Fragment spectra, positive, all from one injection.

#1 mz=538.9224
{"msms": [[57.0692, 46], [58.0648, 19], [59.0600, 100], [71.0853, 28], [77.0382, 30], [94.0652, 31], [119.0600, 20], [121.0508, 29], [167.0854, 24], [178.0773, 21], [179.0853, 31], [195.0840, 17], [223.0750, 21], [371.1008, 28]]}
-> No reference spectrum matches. No formula scored well. By mass alone: 119.0600 C7H7N2+, 94.0652 C6H8N+, 77.0382 C6H5+, 71.0853 C5H11+, 59.0600 C2H7N2+, 58.0648 C3H8N+. Retention 1147 s.

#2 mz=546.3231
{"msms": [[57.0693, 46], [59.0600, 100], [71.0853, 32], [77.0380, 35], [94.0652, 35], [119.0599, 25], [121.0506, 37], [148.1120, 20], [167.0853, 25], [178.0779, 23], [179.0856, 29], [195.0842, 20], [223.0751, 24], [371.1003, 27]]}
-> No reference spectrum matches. No formula scored well. By mass alone: 148.1120 C10H14N+, 94.0652 C6H8N+, 71.0853 C5H11+, 59.0600 C2H7N2+. Retention 1148 s.

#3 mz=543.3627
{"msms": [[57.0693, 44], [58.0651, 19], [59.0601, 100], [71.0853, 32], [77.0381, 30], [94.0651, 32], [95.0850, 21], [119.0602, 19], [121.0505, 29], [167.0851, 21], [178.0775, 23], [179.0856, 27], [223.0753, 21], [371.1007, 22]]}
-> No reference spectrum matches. No formula scored well. By mass alone: 119.0602 C7H7N2+, 94.0651 C6H8N+, 71.0853 C5H11+, 59.0601 C2H7N2+, 58.0651 C3H8N+. Retention 1149 s.

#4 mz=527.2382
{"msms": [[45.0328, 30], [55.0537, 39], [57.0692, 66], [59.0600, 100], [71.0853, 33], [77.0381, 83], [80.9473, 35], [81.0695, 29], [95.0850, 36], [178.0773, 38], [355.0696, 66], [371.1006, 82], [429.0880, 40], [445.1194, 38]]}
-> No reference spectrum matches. No formula scored well. By mass alone: 81.0695 C6H9+, 71.0853 C5H11+, 59.0600 C2H7N2+. Retention 1151 s.

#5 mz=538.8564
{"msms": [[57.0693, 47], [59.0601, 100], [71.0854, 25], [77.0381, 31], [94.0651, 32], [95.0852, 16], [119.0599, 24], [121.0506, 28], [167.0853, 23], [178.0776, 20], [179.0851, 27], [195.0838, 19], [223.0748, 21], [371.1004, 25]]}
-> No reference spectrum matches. No formula scored well. By mass alone: 95.0852 C7H11+, 94.0651 C6H8N+, 71.0854 C5H11+, 59.0601 C2H7N2+. Retention 1153 s.

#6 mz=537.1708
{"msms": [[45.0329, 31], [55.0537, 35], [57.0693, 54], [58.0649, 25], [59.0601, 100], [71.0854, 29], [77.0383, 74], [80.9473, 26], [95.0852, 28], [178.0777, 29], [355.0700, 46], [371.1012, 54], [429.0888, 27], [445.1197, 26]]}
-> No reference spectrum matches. No formula scored well. By mass alone: 95.0852 C7H11+, 77.0383 C6H5+, 71.0854 C5H11+, 59.0601 C2H7N2+, 58.0649 C3H8N+. Retention 1163 s.

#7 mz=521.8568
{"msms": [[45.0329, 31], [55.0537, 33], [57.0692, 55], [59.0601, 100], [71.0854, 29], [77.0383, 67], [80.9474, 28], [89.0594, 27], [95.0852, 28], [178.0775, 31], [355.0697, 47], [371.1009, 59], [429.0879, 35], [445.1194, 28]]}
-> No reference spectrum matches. No formula scored well. By mass alone: 95.0852 C7H11+, 89.0594 C4H9O2+, 77.0383 C6H5+, 71.0854 C5H11+, 59.0601 C2H7N2+. Commonly read as 89.0594 (polyethylene glycol unit), though other structures fit. Retention 1164 s.

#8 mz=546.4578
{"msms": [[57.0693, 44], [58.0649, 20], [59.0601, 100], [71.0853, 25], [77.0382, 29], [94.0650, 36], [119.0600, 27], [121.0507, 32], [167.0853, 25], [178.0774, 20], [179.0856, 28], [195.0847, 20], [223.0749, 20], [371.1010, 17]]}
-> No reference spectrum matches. No formula scored well. By mass alone: 119.0600 C7H7N2+, 94.0650 C6H8N+, 77.0382 C6H5+, 71.0853 C5H11+, 59.0601 C2H7N2+, 58.0649 C3H8N+. Retention 1179 s.

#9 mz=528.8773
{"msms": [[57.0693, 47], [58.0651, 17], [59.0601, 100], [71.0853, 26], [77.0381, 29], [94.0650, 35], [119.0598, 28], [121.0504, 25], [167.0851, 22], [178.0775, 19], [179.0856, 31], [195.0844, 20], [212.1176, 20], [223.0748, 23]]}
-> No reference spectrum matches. No formula scored well. By mass alone: 94.0650 C6H8N+, 71.0853 C5H11+, 59.0601 C2H7N2+, 58.0651 C3H8N+. Retention 1181 s.

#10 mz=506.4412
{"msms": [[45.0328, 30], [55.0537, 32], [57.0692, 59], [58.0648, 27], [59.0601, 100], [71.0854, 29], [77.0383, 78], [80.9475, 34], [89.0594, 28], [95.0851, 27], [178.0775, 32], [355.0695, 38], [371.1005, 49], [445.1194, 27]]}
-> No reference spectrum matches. No formula scored well. By mass alone: 89.0594 C4H9O2+, 77.0383 C6H5+, 71.0854 C5H11+, 59.0601 C2H7N2+, 58.0648 C3H8N+. Commonly read as 89.0594 (polyethylene glycol unit), though other structures fit. Retention 1182 s.

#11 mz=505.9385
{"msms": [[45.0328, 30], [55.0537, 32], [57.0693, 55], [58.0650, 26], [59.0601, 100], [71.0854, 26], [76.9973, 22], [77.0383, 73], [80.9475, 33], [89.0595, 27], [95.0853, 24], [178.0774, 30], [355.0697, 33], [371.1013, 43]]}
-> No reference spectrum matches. No formula scored well. By mass alone: 95.0853 C7H11+, 89.0595 C4H9O2+, 77.0383 C6H5+, 71.0854 C5H11+, 59.0601 C2H7N2+, 58.0650 C3H8N+. Commonly read as 89.0595 (polyethylene glycol unit), though other structures fit. Retention 1188 s.

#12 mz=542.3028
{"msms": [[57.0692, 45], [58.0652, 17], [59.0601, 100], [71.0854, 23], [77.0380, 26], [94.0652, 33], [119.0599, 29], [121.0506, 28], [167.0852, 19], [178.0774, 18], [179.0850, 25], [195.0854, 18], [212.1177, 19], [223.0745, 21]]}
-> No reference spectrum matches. No formula scored well. By mass alone: 94.0652 C6H8N+, 71.0854 C5H11+, 59.0601 C2H7N2+, 58.0652 C3H8N+. Retention 1194 s.

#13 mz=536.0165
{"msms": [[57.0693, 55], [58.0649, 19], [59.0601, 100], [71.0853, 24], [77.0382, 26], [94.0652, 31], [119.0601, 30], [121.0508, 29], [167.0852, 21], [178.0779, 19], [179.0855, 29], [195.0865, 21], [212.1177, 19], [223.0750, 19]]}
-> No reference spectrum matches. No formula scored well. By mass alone: 119.0601 C7H7N2+, 94.0652 C6H8N+, 77.0382 C6H5+, 71.0853 C5H11+, 59.0601 C2H7N2+, 58.0649 C3H8N+. Retention 1196 s.

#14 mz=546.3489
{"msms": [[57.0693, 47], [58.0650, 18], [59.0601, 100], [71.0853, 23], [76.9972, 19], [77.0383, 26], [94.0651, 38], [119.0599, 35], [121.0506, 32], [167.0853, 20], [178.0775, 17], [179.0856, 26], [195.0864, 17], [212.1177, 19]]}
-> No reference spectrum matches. No formula scored well. By mass alone: 94.0651 C6H8N+, 77.0383 C6H5+, 71.0853 C5H11+, 59.0601 C2H7N2+, 58.0650 C3H8N+. Retention 1198 s.

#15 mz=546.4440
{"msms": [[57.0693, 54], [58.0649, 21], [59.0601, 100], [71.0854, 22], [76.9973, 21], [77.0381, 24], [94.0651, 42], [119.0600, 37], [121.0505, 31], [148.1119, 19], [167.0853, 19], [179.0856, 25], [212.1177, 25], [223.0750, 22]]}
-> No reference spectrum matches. No formula scored well. By mass alone: 148.1119 C10H14N+, 94.0651 C6H8N+, 71.0854 C5H11+, 59.0601 C2H7N2+, 58.0649 C3H8N+. Retention 1203 s.

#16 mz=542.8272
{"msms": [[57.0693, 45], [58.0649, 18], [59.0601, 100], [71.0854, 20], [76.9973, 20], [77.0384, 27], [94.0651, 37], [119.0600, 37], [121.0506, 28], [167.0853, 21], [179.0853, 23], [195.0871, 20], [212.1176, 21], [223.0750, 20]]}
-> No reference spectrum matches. No formula scored well. By mass alone: 94.0651 C6H8N+, 77.0384 C6H5+, 71.0854 C5H11+, 59.0601 C2H7N2+, 58.0649 C3H8N+. Retention 1204 s.

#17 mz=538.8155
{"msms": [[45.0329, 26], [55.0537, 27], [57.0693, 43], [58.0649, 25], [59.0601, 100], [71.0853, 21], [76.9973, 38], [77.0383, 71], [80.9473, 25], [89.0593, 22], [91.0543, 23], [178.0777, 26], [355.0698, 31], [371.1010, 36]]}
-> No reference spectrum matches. No formula scored well. By mass alone: 91.0543 C7H7+, 89.0593 C4H9O2+, 77.0383 C6H5+, 71.0853 C5H11+, 59.0601 C2H7N2+, 58.0649 C3H8N+. Commonly read as 91.0543 (benzyl or tropylium), 89.0593 (polyethylene glycol unit), though other structures fit. Retention 1206 s.

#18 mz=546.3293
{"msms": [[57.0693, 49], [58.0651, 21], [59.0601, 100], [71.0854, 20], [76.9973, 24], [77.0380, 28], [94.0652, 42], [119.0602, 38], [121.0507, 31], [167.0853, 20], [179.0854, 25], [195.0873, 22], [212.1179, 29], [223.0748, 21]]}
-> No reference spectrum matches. No formula scored well. By mass alone: 119.0602 C7H7N2+, 94.0652 C6H8N+, 71.0854 C5H11+, 59.0601 C2H7N2+, 58.0651 C3H8N+. Retention 1207 s.

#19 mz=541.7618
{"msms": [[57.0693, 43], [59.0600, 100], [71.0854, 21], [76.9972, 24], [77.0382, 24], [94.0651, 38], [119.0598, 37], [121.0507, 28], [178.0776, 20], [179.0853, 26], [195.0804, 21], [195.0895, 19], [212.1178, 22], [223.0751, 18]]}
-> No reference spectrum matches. No formula scored well. By mass alone: 94.0651 C6H8N+, 77.0382 C6H5+, 71.0854 C5H11+, 59.0600 C2H7N2+. Retention 1210 s.

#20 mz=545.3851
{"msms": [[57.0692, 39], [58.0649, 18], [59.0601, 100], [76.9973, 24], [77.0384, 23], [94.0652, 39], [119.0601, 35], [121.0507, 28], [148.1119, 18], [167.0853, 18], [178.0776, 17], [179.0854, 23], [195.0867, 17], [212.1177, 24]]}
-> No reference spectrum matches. No formula scored well. By mass alone: 148.1119 C10H14N+, 119.0601 C7H7N2+, 94.0652 C6H8N+, 77.0384 C6H5+, 59.0601 C2H7N2+, 58.0649 C3H8N+. Retention 1218 s.

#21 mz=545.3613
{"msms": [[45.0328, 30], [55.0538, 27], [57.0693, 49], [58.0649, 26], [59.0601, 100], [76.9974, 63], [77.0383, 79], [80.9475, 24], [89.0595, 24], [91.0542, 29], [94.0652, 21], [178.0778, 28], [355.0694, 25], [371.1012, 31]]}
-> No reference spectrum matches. No formula scored well. By mass alone: 94.0652 C6H8N+, 91.0542 C7H7+, 89.0595 C4H9O2+, 77.0383 C6H5+, 59.0601 C2H7N2+, 58.0649 C3H8N+. Commonly read as 91.0542 (benzyl or tropylium), 89.0595 (polyethylene glycol unit), though other structures fit. Retention 1219 s.

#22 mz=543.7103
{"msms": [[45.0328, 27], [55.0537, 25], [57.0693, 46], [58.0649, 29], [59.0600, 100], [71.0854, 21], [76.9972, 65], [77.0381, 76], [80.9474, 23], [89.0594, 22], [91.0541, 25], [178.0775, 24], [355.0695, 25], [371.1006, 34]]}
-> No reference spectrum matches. No formula scored well. By mass alone: 91.0541 C7H7+, 89.0594 C4H9O2+, 71.0854 C5H11+, 59.0600 C2H7N2+, 58.0649 C3H8N+. Commonly read as 91.0541 (benzyl or tropylium), 89.0594 (polyethylene glycol unit), though other structures fit. Retention 1223 s.

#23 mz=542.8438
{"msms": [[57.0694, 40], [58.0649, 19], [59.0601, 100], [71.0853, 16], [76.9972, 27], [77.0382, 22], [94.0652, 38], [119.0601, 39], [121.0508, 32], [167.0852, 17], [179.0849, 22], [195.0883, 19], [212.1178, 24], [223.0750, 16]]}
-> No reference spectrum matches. No formula scored well. By mass alone: 119.0601 C7H7N2+, 94.0652 C6H8N+, 77.0382 C6H5+, 71.0853 C5H11+, 59.0601 C2H7N2+, 58.0649 C3H8N+. Retention 1225 s.

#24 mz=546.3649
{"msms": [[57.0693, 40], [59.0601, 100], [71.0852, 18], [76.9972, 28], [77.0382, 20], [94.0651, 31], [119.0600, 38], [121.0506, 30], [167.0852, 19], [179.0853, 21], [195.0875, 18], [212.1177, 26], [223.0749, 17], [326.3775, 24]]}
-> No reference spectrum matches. No formula scored well. By mass alone: 119.0600 C7H7N2+, 94.0651 C6H8N+, 77.0382 C6H5+, 71.0852 C5H11+, 59.0601 C2H7N2+. Retention 1240 s.

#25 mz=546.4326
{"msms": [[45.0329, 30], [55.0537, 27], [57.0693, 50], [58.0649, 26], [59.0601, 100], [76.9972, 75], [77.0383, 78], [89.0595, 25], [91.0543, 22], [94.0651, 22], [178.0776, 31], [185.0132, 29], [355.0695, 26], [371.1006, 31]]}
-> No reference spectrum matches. No formula scored well. By mass alone: 94.0651 C6H8N+, 91.0543 C7H7+, 89.0595 C4H9O2+, 77.0383 C6H5+, 59.0601 C2H7N2+, 58.0649 C3H8N+. Commonly read as 91.0543 (benzyl or tropylium), 89.0595 (polyethylene glycol unit), though other structures fit. Retention 1244 s.

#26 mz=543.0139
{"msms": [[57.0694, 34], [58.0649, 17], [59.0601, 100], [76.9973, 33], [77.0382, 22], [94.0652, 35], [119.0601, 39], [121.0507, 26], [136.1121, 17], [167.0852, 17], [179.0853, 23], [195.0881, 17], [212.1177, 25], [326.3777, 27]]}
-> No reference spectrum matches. No formula scored well. By mass alone: 136.1121 C9H14N+, 119.0601 C7H7N2+, 94.0652 C6H8N+, 77.0382 C6H5+, 59.0601 C2H7N2+, 58.0649 C3H8N+. Retention 1249 s.

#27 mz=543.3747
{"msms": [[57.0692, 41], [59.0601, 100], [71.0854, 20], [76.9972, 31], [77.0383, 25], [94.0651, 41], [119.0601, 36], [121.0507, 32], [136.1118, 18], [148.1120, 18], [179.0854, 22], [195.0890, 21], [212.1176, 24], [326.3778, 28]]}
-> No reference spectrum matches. No formula scored well. By mass alone: 148.1120 C10H14N+, 136.1118 C9H14N+, 119.0601 C7H7N2+, 94.0651 C6H8N+, 77.0383 C6H5+, 71.0854 C5H11+, 59.0601 C2H7N2+. Retention 1252 s.

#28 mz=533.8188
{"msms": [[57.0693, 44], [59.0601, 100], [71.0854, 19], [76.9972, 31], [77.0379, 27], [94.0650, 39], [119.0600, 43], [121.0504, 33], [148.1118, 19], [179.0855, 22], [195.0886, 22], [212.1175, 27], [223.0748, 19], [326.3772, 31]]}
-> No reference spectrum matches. No formula scored well. By mass alone: 148.1118 C10H14N+, 94.0650 C6H8N+, 71.0854 C5H11+, 59.0601 C2H7N2+. Retention 1254 s.

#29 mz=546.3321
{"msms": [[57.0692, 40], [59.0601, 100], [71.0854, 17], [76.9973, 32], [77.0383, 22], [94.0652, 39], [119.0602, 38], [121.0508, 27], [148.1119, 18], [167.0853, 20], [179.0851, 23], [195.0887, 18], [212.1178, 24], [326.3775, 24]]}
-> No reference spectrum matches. No formula scored well. By mass alone: 148.1119 C10H14N+, 119.0602 C7H7N2+, 94.0652 C6H8N+, 77.0383 C6H5+, 71.0854 C5H11+, 59.0601 C2H7N2+. Retention 1255 s.

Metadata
Study organism: Water
Run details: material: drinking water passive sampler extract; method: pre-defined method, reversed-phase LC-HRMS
Keywords: Network
